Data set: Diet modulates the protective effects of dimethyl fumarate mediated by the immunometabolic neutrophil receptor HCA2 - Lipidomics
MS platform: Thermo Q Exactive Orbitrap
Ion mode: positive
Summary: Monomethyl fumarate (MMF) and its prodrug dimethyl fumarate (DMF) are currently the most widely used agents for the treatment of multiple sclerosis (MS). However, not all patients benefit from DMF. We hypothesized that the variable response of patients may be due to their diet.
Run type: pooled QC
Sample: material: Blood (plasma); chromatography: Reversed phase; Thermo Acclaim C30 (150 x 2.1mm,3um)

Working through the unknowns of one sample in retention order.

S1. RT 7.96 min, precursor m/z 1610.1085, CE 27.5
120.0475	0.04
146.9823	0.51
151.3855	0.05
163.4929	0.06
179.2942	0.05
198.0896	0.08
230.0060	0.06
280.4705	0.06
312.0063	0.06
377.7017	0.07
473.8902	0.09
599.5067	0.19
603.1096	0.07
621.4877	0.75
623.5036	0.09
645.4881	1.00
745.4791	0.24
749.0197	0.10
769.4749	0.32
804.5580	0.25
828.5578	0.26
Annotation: Tentative composition C90H160N2NaO16P2+. This ion alone may not settle the call. Some main peaks are unassigned, so the spectrum may be mixed.

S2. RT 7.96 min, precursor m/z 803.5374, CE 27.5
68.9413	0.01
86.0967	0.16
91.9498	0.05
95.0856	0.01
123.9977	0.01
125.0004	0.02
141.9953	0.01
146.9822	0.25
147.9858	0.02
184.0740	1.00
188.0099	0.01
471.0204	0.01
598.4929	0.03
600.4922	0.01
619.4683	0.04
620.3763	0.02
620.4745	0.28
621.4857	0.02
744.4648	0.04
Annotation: Tentative composition C44H78NNaO8P+. What was isolated is the M+1 isotope of that ion. Estimated probability 0.86.

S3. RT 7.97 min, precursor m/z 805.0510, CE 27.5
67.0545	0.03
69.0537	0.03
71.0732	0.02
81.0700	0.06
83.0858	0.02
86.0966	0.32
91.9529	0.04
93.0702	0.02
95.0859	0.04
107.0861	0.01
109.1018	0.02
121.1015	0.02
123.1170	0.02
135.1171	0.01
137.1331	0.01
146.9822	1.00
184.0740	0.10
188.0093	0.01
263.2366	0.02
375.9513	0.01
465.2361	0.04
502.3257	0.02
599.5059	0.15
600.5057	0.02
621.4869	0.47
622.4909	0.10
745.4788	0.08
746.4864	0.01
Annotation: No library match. Formula: undetermined. Fragments with one fitting formula: 86.0966 C5H12N+, 81.0700 C6H9+.

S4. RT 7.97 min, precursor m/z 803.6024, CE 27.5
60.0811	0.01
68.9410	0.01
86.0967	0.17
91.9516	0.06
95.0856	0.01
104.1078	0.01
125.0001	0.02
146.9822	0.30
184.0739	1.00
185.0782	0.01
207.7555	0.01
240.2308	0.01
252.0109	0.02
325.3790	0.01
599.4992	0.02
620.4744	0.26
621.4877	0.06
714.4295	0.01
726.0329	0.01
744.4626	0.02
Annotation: Tentatively the lipid SM 42:7;O2 (C47H83N2O6P, [M+H]+). Estimated probability 0.61. The spectrum may be mixed.
Fragment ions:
- 86.0967 = C5H12N+
- 184.0739 = C5H15NO4P+

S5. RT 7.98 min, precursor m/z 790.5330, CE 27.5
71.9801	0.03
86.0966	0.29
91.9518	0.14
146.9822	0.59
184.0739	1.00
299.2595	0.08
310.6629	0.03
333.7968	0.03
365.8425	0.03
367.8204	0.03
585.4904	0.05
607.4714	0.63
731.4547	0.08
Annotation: Tentative composition C43H78NNaO8P+. Estimated probability 0.87.
Fragment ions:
- 86.0966 = C5H12N+
- 146.9822 = C2H5NaO4P+
- 299.2595 = C18H35O3+

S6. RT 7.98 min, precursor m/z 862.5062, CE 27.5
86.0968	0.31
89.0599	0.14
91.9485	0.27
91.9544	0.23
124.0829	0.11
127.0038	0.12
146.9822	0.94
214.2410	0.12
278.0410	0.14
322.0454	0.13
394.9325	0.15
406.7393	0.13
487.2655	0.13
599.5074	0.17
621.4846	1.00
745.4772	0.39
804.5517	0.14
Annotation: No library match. Formula: undetermined. Fragments with one fitting formula: 127.0038 C5H3O4+, 89.0599 C4H9O2+, 86.0968 C5H12N+. Possible markers: 86.0968 (leucine or isoleucine immonium).

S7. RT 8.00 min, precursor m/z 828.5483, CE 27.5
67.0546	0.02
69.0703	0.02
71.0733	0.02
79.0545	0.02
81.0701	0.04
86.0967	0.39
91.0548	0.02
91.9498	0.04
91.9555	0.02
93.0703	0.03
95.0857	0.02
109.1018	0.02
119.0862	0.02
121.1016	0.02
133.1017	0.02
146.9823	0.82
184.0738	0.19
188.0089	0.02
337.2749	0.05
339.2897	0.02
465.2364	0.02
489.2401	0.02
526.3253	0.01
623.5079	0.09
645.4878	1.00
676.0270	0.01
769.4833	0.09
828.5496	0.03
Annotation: Tentative composition C46H80NNaO8P+. Likely class: Glycerophospholipids. Estimated probability 0.63.
Fragment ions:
- 81.0701 = C6H9+
- 86.0967 = C5H12N+
- 146.9823 = C2H5NaO4P+
- 769.4833 = C43H71NaO8P+ (C3H9N lost)
- 828.5496 = C46H80NNaO8P+ precursor

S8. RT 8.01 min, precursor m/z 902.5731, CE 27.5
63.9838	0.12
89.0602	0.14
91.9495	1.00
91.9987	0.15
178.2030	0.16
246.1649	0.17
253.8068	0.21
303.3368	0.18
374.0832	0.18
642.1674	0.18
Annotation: Tentative composition C47H85NO13P+. This ion alone may not settle the call. Some main peaks are unassigned, so the spectrum may be mixed.

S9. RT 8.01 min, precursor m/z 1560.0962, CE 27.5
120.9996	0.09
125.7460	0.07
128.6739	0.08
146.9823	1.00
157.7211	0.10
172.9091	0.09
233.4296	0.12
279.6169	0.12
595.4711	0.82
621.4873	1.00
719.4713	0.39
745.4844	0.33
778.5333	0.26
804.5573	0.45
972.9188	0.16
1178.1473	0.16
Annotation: Tentative composition C88H157N2O16P2+. This ion alone may not settle the call. Some main peaks are unassigned, so the spectrum may be mixed.

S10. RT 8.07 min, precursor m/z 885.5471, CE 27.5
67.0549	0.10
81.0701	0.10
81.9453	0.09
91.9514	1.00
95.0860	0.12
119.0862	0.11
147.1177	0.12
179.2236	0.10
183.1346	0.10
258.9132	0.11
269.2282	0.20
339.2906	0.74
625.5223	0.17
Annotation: The ion is C47H82O13P+. Likely class: Glycerophospholipids. Estimated probability 0.92.
Fragment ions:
- 67.0549 = C5H7+
- 81.0701 = C6H9+
- 95.0860 = C7H11+
- 119.0862 = C9H11+
- 147.1177 = C11H15+
- 258.9132 = C3O12P+
- 269.2282 = C20H29+
- 339.2906 = C21H39O3+

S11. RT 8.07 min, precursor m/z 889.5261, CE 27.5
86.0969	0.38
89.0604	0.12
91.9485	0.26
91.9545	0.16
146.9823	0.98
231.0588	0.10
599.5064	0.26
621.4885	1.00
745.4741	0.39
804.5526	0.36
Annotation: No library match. Formula: undetermined. Fragments with one fitting formula: 89.0604 C4H9O2+, 86.0969 C5H12N+. Possible markers: 86.0969 (leucine or isoleucine immonium).

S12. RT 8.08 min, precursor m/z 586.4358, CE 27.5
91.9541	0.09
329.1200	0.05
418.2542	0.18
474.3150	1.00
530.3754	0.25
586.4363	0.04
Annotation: C36H61NO3P+; most likely C36H60NO3P as [M+H]+. No structure assigned. A better scan would help confirm this. Estimated probability 0.77.
Fragment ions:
- 418.2542 = C24H37NO3P+ (C12H24 lost)
- 474.3150 = C28H45NO3P+ (C8H16 lost)
- 530.3754 = C32H53NO3P+ (C4H8 lost)
- 586.4363 = C36H61NO3P+ precursor
Chance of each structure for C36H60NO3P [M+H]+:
- CCCCN(CCCC)P(=O)(Oc1ccc(C(C)(C)C)cc1C(C)(C)C)Oc1ccc(C(C)(C)C)cc1C(C)(C)C (in silico), p=9%
- CC(C)(C)c1cc(C(C)(C)C)c(OP(N)(=O)Oc2c(C(C)(C)C)cc(C(C)(C)C)cc2C(C)(C)C)c(C(C)(C)C)c1 (in silico), p=3%
- other, p=88%

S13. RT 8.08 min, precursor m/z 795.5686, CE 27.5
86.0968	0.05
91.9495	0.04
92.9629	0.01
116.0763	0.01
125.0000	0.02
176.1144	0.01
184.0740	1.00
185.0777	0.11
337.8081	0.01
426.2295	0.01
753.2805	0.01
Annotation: Tentative composition C45H81NO8P+.

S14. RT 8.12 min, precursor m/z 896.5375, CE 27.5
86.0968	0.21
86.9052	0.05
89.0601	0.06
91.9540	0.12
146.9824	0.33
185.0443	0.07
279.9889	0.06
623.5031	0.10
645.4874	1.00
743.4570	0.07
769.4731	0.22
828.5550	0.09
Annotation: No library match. Formula: undetermined. Fragments with one fitting formula: 89.0601 C4H9O2+, 86.0968 C5H12N+. Possible markers: 86.0968 (leucine or isoleucine immonium).

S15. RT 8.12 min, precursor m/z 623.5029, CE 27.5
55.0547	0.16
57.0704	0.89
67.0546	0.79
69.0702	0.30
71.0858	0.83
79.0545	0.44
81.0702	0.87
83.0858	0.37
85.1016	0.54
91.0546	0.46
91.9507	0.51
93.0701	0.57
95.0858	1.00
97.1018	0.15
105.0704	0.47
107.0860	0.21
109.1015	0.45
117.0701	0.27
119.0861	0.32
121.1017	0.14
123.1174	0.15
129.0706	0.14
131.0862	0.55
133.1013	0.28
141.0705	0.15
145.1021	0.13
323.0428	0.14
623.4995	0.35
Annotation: Tentative composition C41H67O4+.
Fragment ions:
- 55.0547 = C4H7+
- 57.0704 = C4H9+
- 67.0546 = C5H7+
- 69.0702 = C5H9+
- 71.0858 = C5H11+
- 79.0545 = C6H7+
- 81.0702 = C6H9+
- 83.0858 = C6H11+
- 85.1016 = C6H13+
- 91.0546 = C7H7+
- 93.0701 = C7H9+
- 95.0858 = C7H11+
- 97.1018 = C7H13+
- 105.0704 = C8H9+
- 107.0860 = C8H11+
- 109.1015 = C8H13+
- 117.0701 = C9H9+
- 119.0861 = C9H11+
- 121.1017 = C9H13+
- 123.1174 = C9H15+
- 129.0706 = C10H9+
- 131.0862 = C10H11+
- 133.1013 = C10H13+
- 141.0705 = C11H9+
- 145.1021 = C11H13+
- 623.4995 = C41H67O4+ precursor
